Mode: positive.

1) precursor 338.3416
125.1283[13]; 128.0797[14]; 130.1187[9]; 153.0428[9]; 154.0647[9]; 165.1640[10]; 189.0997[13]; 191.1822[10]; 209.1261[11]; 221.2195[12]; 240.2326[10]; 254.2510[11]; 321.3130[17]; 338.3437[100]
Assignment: Ion C22H44NO+, likely [M+H]+ of C22H43NO; structure open. RT = 8.8 min

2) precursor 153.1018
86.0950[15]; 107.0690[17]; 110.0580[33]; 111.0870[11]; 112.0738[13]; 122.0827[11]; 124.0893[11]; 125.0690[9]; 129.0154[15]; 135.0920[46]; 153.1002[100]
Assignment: Ion C8H13N2O+, likely [M+H]+ of C8H12N2O; structure open. RT = 8.9 min.
Peaks: 86.0950 C5H12N+ loss of C3HNO; 112.0738 C6H10NO+ loss of C2H3N; 125.0690 C6H9N2O+ loss of C2H4; 135.0920 C8H11N2+ loss of H2O; 153.1002 precursor
Ranked candidates for C8H12N2O [M+H]+: 0.11 5-imidazolidin-2-ylidenepent-3-en-2-one, CC(=O)C=CC=C1NCCN1; 0.03 4-(3,4-dihydropyrazol-2-yl)pent-3-en-2-one, CC(=O)C=C(C)N1CCC=N1; 0.86 not listed

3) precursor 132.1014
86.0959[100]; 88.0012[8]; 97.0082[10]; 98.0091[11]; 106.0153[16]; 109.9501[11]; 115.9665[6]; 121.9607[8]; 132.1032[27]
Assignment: [M+H]+ of C6H13NO2; a weak lead is Leucine, CC(C)CC(N)C(=O)O or something close to it. RT = 8.9 min.
Peaks: 86.0959 C5H12N+ loss of CH2O2; 132.1032 precursor
Ranked candidates for C6H13NO2 [M+H]+: 0.52 Leucine, CC(C)CC(N)C(=O)O; 0.07 Isoleucine, CCC(C)C(N)C(=O)O; 0.41 not listed

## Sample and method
Source: Escherichia coli
Instrument: maXis 4G
Preparation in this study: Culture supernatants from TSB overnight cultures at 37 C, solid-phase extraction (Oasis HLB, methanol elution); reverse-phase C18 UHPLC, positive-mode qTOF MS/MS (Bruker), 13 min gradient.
Material: culture supernatant
Extract: solid-phase extraction, methanol eluate
Medium: tryptic soy broth
Project: AMG Bloom Attack
MassIVE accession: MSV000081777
